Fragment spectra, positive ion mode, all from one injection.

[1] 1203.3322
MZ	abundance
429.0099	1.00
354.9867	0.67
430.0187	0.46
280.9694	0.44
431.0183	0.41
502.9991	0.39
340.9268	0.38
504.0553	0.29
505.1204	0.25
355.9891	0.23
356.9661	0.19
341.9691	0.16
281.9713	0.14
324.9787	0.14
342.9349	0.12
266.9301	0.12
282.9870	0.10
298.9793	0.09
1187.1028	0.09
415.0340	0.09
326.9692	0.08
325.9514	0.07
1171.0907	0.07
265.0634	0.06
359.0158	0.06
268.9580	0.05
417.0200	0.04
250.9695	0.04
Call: Reads as siloxane background ion. A better scan would help confirm this. RT 1541 s.

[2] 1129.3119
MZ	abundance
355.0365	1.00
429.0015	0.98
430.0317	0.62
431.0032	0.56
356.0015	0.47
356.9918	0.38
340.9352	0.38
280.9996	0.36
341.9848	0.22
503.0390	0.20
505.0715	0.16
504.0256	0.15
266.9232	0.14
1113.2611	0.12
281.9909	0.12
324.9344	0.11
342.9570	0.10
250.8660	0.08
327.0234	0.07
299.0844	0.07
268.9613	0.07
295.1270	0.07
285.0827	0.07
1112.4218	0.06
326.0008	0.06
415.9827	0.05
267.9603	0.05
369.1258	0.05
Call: Reads as siloxane background ion. A better scan would help confirm this. RT 1522 s.

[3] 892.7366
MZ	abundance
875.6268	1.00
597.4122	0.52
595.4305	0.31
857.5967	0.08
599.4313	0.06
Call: Ion formula C57H98NO6+; adduct and structure open. A better scan would help confirm this. Much of the strong signal is not assigned to this ion. RT 1553 s.

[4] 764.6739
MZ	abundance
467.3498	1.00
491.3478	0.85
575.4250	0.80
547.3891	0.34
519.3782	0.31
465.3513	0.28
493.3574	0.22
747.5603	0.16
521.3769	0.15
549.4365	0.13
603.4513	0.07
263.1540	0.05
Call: Ion formula probably C47H90NO6+. Much of the strong signal is not assigned to this ion. RT 1558 s.

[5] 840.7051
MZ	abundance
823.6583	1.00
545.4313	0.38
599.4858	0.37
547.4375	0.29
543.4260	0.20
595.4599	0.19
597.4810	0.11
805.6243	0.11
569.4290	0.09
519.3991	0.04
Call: Ion formula probably C53H94NO6+. Much of the strong signal is not assigned to this ion. RT 1549 s.

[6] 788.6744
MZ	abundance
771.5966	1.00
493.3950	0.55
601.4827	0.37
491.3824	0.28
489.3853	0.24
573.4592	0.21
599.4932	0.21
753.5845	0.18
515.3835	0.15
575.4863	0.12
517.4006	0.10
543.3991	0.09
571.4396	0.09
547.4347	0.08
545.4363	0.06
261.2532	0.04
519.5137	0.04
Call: Ion formula probably C49H90NO6+. Much of the strong signal is not assigned to this ion. RT 1537 s.

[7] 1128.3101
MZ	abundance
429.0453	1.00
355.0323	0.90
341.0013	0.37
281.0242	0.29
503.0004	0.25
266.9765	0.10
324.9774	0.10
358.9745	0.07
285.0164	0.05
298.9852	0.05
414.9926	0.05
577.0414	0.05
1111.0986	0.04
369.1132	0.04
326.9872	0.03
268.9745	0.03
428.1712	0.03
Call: Reads as siloxane background ion. A better scan would help confirm this. RT 1523 s.

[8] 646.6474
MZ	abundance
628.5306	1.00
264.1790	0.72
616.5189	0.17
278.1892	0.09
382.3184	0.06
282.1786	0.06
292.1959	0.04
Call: Ion formula C43H84NO2+; adduct and structure open. A better scan would help confirm this. Much of the strong signal is not assigned to this ion. RT 1539 s.

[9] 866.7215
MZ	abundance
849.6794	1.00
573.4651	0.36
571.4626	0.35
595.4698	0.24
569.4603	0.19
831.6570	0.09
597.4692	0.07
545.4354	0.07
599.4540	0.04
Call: Ion formula C55H96NO6+; adduct and structure open. A better scan would help confirm this. RT 1555 s.

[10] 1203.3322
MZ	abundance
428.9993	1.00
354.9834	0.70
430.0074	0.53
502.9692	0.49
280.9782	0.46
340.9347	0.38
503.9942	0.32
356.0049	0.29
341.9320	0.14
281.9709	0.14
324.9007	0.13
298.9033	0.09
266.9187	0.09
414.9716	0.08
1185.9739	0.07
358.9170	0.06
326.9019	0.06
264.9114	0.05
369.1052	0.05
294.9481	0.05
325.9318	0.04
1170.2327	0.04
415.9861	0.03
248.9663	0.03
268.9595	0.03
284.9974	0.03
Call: Reads as siloxane background ion. A better scan would help confirm this. RT 1542 s.

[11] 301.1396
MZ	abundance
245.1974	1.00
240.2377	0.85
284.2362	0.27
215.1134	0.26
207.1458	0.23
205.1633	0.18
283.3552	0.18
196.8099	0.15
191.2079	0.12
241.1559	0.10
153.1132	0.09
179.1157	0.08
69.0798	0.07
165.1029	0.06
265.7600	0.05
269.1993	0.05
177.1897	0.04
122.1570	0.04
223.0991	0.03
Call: Ion formula probably C16H22NaO4+. A better scan would help confirm this. RT 1539 s.

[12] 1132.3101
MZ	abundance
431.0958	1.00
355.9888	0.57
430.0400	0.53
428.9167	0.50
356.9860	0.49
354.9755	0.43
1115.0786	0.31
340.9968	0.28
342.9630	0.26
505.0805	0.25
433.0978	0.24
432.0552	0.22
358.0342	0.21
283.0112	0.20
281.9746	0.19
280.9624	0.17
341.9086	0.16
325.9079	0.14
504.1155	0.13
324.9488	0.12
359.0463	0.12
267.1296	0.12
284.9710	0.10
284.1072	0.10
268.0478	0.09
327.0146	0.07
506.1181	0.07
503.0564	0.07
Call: Reads as siloxane background ion. A better scan would help confirm this. RT 1531 s.

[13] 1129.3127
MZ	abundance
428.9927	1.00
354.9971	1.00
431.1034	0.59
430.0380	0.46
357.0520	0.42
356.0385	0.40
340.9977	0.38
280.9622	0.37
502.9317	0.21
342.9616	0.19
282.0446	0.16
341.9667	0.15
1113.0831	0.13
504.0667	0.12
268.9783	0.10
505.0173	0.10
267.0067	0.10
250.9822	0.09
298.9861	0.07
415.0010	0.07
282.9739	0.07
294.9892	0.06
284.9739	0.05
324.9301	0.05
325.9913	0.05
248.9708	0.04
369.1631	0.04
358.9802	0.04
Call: Reads as siloxane background ion. A better scan would help confirm this. RT 1531 s.

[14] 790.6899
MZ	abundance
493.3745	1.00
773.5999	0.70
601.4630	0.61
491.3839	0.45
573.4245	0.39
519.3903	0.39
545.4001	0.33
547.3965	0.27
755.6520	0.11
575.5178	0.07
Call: Ion formula probably C49H92NO6+. A better scan would help confirm this. Much of the strong signal is not assigned to this ion. RT 1560 s.

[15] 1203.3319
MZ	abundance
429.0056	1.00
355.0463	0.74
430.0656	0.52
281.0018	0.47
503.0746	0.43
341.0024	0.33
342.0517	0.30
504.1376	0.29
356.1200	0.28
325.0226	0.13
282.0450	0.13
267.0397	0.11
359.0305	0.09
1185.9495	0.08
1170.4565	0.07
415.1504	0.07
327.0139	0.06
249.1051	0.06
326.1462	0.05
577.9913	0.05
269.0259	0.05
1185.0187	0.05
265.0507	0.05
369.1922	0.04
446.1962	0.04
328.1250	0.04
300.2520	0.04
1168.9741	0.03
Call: Reads as siloxane background ion. A better scan would help confirm this. RT 1551 s.

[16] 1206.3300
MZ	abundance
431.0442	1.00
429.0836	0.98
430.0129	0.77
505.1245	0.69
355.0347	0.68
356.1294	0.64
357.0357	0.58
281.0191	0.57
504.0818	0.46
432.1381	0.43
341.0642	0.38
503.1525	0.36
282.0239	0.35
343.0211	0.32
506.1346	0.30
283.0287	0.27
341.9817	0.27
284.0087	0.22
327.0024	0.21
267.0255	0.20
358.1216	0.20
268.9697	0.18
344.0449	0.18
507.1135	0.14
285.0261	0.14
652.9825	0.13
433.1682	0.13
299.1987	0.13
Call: Reads as siloxane background ion. A better scan would help confirm this. RT 1544 s.

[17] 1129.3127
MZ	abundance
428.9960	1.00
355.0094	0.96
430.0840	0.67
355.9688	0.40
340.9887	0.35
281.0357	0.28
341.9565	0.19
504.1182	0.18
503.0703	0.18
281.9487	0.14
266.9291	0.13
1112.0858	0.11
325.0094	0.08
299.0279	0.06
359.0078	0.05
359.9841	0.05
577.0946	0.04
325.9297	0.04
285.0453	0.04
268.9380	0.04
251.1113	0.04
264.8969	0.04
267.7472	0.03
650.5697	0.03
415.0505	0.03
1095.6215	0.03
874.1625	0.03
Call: Reads as siloxane background ion. A better scan would help confirm this. RT 1531 s.

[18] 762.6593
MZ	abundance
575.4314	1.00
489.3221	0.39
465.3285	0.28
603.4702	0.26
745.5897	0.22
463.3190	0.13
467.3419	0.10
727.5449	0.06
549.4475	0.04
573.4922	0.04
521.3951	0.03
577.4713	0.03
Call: Ion formula C47H88NO6+; adduct and structure open. A better scan would help confirm this. Much of the strong signal is not assigned to this ion. RT 1540 s.

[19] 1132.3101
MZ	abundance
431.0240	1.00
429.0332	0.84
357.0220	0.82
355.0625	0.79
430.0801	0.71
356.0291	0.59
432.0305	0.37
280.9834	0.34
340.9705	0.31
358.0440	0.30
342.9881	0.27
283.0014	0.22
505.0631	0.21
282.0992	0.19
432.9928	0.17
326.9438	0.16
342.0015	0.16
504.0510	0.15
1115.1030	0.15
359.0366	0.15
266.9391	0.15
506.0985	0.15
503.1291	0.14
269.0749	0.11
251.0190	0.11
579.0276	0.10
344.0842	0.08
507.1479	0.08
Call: Reads as siloxane background ion. A better scan would help confirm this. RT 1523 s.

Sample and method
Sample origin: Homo sapiens
MS platform: LTQ Velos ETD
Sample metadata: method: LC-MS/MS lipidomics, positive mode; clinical group: undiagnosed disease network participant (proband or relative); material: blood plasma
Study: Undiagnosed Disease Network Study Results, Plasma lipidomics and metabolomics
